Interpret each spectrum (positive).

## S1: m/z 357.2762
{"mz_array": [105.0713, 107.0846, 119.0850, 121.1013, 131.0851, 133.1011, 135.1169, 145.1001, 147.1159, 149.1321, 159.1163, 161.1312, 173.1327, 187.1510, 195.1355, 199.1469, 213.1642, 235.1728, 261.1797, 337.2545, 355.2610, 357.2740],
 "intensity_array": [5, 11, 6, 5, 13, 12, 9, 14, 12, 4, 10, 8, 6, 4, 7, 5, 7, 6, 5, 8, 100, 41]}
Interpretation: The ion is C24H37O2+. This scan alone may not settle the call. Elutes at 5.5 min.

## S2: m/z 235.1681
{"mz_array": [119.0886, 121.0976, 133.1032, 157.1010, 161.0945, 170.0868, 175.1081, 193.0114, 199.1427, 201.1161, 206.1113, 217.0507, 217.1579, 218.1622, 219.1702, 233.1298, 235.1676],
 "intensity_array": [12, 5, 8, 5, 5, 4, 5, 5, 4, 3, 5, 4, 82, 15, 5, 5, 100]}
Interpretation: C15H23O2+; most likely C15H22O2 as [M+H]+. No structure assigned. This scan alone may not settle the call. Elutes at 5.5 min.
Peak formulas, by exact mass: 157.1010 C12H13+ (C3H10O2 lost); 161.0945 C11H13O+ (C4H10O lost); 217.1579 C15H21O+ (H2O lost); 235.1676 precursor

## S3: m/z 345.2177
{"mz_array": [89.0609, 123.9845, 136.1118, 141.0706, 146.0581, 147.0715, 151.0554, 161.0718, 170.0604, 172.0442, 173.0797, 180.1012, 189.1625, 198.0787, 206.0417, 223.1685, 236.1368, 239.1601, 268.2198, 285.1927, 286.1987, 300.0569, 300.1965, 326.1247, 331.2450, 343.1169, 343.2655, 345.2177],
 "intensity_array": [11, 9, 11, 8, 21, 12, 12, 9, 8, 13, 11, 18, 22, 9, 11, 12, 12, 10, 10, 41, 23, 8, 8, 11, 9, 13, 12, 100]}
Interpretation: The ion is C20H29N2O3+. This scan alone may not settle the call. Elutes at 5.7 min.

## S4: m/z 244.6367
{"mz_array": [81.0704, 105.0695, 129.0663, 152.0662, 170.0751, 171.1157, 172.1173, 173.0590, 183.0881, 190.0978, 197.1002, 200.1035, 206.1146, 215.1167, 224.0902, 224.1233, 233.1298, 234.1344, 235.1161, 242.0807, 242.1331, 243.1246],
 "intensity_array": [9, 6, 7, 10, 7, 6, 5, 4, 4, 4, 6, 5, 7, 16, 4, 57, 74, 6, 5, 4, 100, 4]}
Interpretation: No confident formula. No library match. Elutes at 5.6 min.

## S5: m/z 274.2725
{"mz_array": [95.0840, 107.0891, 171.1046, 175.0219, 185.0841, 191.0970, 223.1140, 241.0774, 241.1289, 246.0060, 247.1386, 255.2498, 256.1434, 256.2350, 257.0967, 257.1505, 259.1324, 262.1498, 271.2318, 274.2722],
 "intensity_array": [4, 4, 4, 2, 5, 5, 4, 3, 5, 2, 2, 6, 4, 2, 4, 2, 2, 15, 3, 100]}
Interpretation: Ion formula probably C16H36NO2+. This scan alone may not settle the call. Elutes at 5.8 min.

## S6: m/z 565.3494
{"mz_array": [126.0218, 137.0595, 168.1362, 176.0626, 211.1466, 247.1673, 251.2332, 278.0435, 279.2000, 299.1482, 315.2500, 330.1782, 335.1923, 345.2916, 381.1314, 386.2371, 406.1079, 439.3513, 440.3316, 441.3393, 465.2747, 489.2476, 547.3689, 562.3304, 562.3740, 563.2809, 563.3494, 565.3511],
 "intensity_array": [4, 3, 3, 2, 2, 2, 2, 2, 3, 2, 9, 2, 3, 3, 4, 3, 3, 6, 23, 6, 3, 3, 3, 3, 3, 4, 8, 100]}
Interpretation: C27H53N2O8S+; most likely C27H52N2O8S as [M+H]+. No structure assigned. This scan alone may not settle the call. Elutes at 5.4 min.
Peak formulas, by exact mass: 126.0218 C2H8NO3S+; 137.0595 C8H9O2+; 168.1362 C10H18NO+; 211.1466 C16H19+; 247.1673 C16H23O2+; 251.2332 C17H31O+; 315.2500 C18H35O4+; 345.2916 C19H41N2OS+; 381.1314 C14H25N2O8S+; 386.2371 C20H36NO4S+; 439.3513 C25H47N2O4+; 440.3316 C25H46NO5+; 441.3393 C26H49O3S+; 465.2747 C25H41N2O4S+
Ranked candidates for C27H52N2O8S [M+H]+: C[N+](C)(C)CC(CC(=O)[O-])OC(=O)CCCCCCCCCCCCCCCCC(=O)NCCS(=O)(=O)O (in silico) (16%); none of these (84%)

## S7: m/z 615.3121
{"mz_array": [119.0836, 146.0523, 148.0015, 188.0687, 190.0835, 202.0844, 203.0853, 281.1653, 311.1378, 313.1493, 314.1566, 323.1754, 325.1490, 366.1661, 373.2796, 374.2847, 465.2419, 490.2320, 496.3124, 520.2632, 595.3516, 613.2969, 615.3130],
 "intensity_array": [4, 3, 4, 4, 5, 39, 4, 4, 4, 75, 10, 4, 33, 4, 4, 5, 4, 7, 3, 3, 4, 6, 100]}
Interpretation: C33H44N4NaO6+; most likely C33H44N4O6 as [M+Na]+. No structure assigned. Likely class: Tetrapyrroles and derivatives. Elutes at 5.7 min.
Peak formulas, by exact mass: 281.1653 C18H21N2O+; 615.3130 precursor
Ranked candidates for C33H44N4O6 [M+Na]+: CCC1=C(C)C(Cc2[nH]c(Cc3[nH]c(CC4NC(=O)C(CC)=C4C)c(C)c3CCC(=O)O)c(CCC(=O)O)c2C)NC1=O (27%); Urobilinogen, CCC1=C(C)C(Cc2[nH]c(Cc3[nH]c(CC4NC(=O)C(C)=C4CC)c(C)c3CCC(=O)O)c(CCC(=O)O)c2C)NC1=O (26%); none of these (47%)

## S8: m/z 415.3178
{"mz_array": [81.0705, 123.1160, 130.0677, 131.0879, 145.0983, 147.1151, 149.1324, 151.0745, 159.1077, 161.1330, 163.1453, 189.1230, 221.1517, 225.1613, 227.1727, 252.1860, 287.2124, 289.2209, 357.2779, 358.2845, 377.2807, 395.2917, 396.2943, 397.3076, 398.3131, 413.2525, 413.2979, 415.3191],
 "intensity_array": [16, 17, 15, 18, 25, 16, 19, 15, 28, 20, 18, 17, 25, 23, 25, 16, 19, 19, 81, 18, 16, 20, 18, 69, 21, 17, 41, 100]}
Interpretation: The ion is C27H43O3+. This scan alone may not settle the call. Elutes at 5.8 min.

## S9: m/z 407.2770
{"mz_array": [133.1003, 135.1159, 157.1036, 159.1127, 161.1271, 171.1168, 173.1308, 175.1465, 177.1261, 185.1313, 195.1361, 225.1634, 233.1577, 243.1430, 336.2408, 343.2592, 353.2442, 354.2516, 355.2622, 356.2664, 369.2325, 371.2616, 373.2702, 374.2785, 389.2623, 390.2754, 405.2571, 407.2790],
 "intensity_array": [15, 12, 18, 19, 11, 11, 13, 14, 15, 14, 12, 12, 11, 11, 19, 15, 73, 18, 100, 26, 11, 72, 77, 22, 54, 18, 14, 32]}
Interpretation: Ion formula probably C24H39O5+. Elutes at 5.5 min.

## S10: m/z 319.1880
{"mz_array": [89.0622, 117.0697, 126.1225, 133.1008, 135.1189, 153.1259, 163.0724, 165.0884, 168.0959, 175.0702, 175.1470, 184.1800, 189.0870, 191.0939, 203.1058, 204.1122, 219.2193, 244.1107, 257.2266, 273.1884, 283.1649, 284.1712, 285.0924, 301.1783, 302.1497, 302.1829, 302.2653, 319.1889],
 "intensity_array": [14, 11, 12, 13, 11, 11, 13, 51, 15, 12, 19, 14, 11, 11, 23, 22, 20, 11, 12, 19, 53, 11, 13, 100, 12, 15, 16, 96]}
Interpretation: C19H27O4+; most likely C19H26O4 as [M+H]+. No structure assigned. This scan alone may not settle the call. Elutes at 5.5 min.
Peak formulas, by exact mass: 117.0697 C9H9+; 133.1008 C10H13+; 153.1259 C10H17O+; 165.0884 C10H13O2+; 175.1470 C13H19+; 203.1058 C13H15O2+; 283.1649 C19H23O2+ (2 H2O lost); 301.1783 C19H25O3+ (H2O lost); 319.1889 precursor

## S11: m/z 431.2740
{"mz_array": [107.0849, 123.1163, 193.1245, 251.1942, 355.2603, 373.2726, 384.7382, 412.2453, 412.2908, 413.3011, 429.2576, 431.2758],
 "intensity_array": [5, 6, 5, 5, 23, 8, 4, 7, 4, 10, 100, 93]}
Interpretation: Ion formula probably C24H40NaO5+. Elutes at 5.3 min.

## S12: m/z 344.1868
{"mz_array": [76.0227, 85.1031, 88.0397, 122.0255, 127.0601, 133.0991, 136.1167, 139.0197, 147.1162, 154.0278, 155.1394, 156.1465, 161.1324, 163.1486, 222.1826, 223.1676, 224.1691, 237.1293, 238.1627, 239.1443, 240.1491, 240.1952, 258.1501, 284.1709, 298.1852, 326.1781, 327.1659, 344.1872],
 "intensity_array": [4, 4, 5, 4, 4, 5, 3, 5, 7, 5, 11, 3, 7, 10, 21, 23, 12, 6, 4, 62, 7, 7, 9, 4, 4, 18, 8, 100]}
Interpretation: C17H30NO4S+; most likely C17H29NO4S as [M+H]+. No structure assigned. Elutes at 5.3 min.
Peak formulas, by exact mass: 76.0227 C2H6NS+; 88.0397 C3H6NO2+; 122.0255 C3H8NO2S+; 133.0991 C10H13+; 139.0197 C7H7OS+; 147.1162 C11H15+; 161.1324 C12H17+; 163.1486 C12H19+; 222.1826 C14H24NO+; 223.1676 C14H23O2+; 237.1293 C14H21OS+; 238.1627 C14H24NS+; 239.1443 C14H23OS+; 240.1952 C14H26NO2+; 326.1781 C17H28NO3S+ (H2O lost); 344.1872 precursor

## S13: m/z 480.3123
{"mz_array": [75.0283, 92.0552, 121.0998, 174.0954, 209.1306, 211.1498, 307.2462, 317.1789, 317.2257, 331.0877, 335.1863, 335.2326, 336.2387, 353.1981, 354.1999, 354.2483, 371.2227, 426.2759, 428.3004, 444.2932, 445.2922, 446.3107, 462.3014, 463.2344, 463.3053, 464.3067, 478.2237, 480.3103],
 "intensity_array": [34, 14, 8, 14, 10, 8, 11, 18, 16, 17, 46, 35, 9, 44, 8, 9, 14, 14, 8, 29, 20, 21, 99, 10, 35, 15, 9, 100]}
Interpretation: [M+H]+ of C27H45NO4S; a weak lead is CSCCNC(=O)CCC(C)C1CCC2C3C(=O)CC4CC(O)CCC4(C)C3CC(O)C12C or something close to it. Likely class: Steroids and steroid derivatives. Elutes at 5.4 min.
Peak formulas, by exact mass: 121.0998 C9H13+; 174.0954 C8H16NOS+; 209.1306 C16H17+; 211.1498 C13H23S+; 307.2462 C20H35S+; 335.2326 C24H31O+; 371.2227 C20H35O4S+; 444.2932 C27H42NO2S+ (2 H2O lost); 462.3014 C27H44NO3S+ (H2O lost); 480.3103 precursor
Ranked candidates for C27H45NO4S [M+H]+: CSCCNC(=O)CCC(C)C1CCC2C3C(=O)CC4CC(O)CCC4(C)C3CC(O)C12C (42%); none of these (58%)

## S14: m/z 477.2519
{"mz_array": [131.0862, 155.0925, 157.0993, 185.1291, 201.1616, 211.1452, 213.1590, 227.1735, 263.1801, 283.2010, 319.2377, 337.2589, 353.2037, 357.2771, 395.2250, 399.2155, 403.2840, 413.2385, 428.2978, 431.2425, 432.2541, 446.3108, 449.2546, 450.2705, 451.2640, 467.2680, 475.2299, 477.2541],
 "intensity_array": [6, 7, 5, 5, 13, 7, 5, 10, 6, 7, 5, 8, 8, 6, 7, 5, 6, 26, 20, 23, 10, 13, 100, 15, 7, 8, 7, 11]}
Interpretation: Mass differences fit CO to 449.2546, CH2O2 to 431.2425. No confident formula. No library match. Elutes at 5.8 min.

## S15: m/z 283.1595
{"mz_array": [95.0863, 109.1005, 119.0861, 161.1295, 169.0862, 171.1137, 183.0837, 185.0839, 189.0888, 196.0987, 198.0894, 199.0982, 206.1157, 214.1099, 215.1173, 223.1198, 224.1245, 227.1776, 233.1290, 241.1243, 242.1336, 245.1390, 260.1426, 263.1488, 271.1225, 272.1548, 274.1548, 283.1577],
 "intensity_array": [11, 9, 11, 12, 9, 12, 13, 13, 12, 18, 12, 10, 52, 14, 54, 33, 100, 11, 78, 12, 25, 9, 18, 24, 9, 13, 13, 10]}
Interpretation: Ion formula probably C12H24N2NaO4+. This scan alone may not settle the call. Elutes at 5.3 min.

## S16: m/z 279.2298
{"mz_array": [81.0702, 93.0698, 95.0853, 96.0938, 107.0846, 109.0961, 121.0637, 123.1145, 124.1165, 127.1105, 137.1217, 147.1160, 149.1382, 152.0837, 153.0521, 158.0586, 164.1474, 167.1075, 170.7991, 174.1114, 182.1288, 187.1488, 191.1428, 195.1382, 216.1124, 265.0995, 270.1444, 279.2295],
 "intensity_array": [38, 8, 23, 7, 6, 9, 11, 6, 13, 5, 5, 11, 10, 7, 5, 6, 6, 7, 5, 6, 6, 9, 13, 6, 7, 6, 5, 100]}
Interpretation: Ion formula probably C18H31O2+. Elutes at 5.4 min.
Peak formulas, by exact mass: 81.0702 C6H9+; 93.0698 C7H9+; 95.0853 C7H11+; 107.0846 C8H11+; 121.0637 C8H9O+; 123.1145 C9H15+; 127.1105 C8H15O+; 147.1160 C11H15+; 191.1428 C13H19O+ (C5H12O lost); 195.1382 C12H19O2+ (C6H12 lost); 279.2295 precursor

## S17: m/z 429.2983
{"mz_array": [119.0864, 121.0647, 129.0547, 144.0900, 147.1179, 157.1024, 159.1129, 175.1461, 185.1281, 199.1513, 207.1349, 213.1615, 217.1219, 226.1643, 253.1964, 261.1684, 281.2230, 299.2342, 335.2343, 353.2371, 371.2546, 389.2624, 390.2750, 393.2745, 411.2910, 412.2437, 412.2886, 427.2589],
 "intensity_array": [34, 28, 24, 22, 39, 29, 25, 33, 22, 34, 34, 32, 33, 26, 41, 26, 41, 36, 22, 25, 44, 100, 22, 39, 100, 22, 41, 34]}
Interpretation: Ion formula probably C27H41O4+. Elutes at 5.4 min.
Peak formulas, by exact mass: 119.0864 C9H11+; 121.0647 C8H9O+; 129.0547 C6H9O3+; 175.1461 C13H19+; 207.1349 C13H19O2+; 213.1615 C16H21+; 217.1219 C14H17O2+; 281.2230 C21H29+; 299.2342 C21H31O+; 335.2343 C24H31O+ (C3H10O3 lost); 371.2546 C24H35O3+ (C3H6O lost); 389.2624 C24H37O4+ (C3H4 lost); 393.2745 C27H37O2+ (2 H2O lost); 411.2910 C27H39O3+ (H2O lost)

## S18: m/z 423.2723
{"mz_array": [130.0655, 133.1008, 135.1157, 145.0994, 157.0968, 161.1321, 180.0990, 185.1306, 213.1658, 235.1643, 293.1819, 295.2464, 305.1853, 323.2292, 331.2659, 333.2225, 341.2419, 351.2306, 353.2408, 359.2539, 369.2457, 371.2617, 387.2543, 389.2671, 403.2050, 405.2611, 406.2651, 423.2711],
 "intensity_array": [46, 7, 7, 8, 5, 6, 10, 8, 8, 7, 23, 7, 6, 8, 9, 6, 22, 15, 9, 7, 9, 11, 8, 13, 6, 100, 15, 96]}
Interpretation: Ion formula probably C24H39O6+. Elutes at 5.4 min.
Peak formulas, by exact mass: 133.1008 C10H13+; 135.1157 C10H15+; 145.0994 C11H13+; 161.1321 C12H17+; 185.1306 C14H17+; 305.1853 C22H25O+; 341.2419 C23H33O2+ (CH6O4 lost); 351.2306 C24H31O2+ (H8O4 lost); 359.2539 C23H35O3+ (CH2O2 + H2O lost); 387.2543 C24H35O4+ (2 H2O lost); 405.2611 C24H37O5+ (H2O lost); 423.2711 precursor

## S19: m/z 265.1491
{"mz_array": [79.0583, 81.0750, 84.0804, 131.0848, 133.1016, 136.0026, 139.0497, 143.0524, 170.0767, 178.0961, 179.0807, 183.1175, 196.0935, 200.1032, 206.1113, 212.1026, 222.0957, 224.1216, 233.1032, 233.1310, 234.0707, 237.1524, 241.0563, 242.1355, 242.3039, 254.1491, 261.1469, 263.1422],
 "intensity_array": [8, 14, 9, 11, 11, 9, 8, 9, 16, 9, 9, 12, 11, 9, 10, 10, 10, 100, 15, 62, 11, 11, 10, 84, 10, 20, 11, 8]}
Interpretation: Mass differences fit CO to 237.1524. Fragments with one fitting formula: 84.0804 C5H10N+. No confident formula. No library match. Elutes at 5.7 min.

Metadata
Source: Mus musculus
Acquired on: maXis
Preparation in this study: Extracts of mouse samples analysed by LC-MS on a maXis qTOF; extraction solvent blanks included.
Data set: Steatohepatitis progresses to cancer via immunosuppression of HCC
